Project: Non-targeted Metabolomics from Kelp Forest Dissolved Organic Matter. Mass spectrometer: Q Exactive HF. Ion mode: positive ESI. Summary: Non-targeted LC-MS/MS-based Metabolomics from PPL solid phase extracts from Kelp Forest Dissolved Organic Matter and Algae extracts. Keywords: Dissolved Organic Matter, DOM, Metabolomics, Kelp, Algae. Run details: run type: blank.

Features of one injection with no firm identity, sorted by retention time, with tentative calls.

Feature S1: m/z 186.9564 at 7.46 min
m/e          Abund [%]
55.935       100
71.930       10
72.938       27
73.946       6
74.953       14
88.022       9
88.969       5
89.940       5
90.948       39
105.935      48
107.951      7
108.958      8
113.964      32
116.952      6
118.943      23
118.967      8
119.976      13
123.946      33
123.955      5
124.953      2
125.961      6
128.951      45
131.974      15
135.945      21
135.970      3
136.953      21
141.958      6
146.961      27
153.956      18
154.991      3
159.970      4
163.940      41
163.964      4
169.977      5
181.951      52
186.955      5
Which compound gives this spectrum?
Likely inorganic or metal-containing ion. Estimated probability 0.80.

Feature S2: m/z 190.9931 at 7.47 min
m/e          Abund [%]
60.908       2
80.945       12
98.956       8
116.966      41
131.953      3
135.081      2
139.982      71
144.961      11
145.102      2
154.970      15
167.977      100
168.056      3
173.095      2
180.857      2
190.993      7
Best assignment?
Likely inorganic or metal-containing ion. Estimated probability 0.80.

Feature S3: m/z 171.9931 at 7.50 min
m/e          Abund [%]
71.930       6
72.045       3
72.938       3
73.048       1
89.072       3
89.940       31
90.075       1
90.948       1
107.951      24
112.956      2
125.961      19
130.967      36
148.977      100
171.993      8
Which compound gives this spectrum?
Likely inorganic or metal-containing ion. Estimated probability 0.80.

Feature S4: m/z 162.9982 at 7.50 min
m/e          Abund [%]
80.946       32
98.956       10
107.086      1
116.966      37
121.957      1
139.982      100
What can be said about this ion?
Likely inorganic or metal-containing ion. Estimated probability 0.80.

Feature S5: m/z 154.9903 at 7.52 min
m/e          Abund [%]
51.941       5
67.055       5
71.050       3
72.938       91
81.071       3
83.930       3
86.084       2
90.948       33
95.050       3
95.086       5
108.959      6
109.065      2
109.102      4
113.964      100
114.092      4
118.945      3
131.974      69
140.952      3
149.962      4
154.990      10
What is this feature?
Likely inorganic or metal-containing ion. Estimated probability 0.80.

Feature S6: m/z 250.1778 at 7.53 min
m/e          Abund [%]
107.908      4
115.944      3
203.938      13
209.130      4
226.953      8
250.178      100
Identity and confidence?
Composition C13H25NNaO2+; not identified further. This ion alone may not settle the call.

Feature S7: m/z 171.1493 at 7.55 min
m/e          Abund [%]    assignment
55.055       8            C4H7+
69.070       3
71.930       4
72.045       82           C3H6NO+
72.937       3
83.086       24           C6H11+
88.953       2
89.071       100          C3H9N2O+
89.940       19
97.008       6
100.112      5            C6H14N+
107.951      16
125.961      13
129.952      5
130.008      2
130.967      28
143.899      2
146.962      2
147.964      4
148.018      6
148.977      74
171.149      96           precursor
What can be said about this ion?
[M+H]+ of C9H18N2O; best candidate, uncertain: 3-Cyclohexyl-1,1-dimethylurea, CN(C)C(=O)NC1CCCCC1. Estimated probability 0.60.
Ranked candidates for C9H18N2O [M+H]+: 0.60 3-Cyclohexyl-1,1-dimethylurea, CN(C)C(=O)NC1CCCCC1 | 0.40 something else

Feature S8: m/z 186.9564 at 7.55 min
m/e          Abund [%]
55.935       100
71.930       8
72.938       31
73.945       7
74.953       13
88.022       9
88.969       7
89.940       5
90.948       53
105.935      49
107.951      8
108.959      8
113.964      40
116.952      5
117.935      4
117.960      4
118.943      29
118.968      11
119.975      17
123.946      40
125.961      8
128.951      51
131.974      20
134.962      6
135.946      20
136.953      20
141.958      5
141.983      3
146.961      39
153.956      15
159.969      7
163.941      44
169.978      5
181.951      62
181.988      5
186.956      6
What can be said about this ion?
Likely inorganic or metal-containing ion. Estimated probability 0.80.

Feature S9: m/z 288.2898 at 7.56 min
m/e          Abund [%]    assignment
70.066       5            C4H8N+
88.076       12           C4H10NO+
106.087      13           C4H12NO2+
218.865      13
270.279      5
288.290      100          precursor
Best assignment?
C17H38NO2+; most likely C17H37NO2 as [M+H]+. No structure assigned. Estimated probability 0.87.
Ranked candidates for C17H34O2 [M+NH4]+: 0.17 FA 17:0, CCCCCCCCCCCCCCCCC(=O)O | 0.12 Methyl hexadecanoate, CCCCCCCCCCCCCCCC(=O)OC | 0.71 something else

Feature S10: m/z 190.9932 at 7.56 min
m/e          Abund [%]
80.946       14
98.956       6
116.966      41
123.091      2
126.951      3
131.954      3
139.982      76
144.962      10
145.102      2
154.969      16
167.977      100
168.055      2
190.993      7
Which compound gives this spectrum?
Likely inorganic or metal-containing ion. Estimated probability 0.80.

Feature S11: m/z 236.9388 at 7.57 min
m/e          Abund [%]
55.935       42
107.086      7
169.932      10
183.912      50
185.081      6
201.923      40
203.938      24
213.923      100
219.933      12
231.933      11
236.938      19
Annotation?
Likely inorganic or metal-containing ion. Estimated probability 0.80.

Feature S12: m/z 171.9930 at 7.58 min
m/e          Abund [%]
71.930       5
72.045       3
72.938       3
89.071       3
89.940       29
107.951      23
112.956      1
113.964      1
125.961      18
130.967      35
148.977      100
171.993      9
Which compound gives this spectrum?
Likely inorganic or metal-containing ion. Estimated probability 0.80.

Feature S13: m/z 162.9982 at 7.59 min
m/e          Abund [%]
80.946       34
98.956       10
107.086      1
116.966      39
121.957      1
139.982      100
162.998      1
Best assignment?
Likely inorganic or metal-containing ion. Estimated probability 0.80.

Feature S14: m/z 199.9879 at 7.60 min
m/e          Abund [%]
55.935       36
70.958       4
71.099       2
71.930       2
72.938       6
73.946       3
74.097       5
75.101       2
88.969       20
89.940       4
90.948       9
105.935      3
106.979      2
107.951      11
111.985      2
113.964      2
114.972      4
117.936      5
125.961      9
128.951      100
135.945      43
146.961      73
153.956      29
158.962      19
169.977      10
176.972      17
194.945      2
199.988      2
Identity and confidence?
Likely inorganic or metal-containing ion. Estimated probability 0.80.

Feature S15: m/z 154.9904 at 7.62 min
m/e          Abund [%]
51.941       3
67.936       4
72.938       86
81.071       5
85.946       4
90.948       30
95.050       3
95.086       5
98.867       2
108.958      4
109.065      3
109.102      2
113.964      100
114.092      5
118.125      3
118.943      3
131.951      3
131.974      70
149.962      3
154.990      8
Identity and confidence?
Likely inorganic or metal-containing ion. Estimated probability 0.80.

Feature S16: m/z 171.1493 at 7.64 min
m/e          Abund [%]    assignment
55.055       9            C4H7+
66.996       2
71.930       3
72.045       89           C3H6NO+
83.086       23           C6H11+
89.071       100          C3H9N2O+
89.940       21
93.058       2
97.008       5
100.113      4            C6H14N+
107.951      17
120.023      3
125.961      17
128.951      3
129.953      4
130.966      28
142.147      3
147.962      3
148.018      6
148.977      75
171.149      99           precursor
Best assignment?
[M+H]+ of C9H18N2O; best candidate, uncertain: 3-Cyclohexyl-1,1-dimethylurea, CN(C)C(=O)NC1CCCCC1. Estimated probability 0.60.
Ranked candidates for C9H18N2O [M+H]+: 0.60 3-Cyclohexyl-1,1-dimethylurea, CN(C)C(=O)NC1CCCCC1 | 0.40 something else
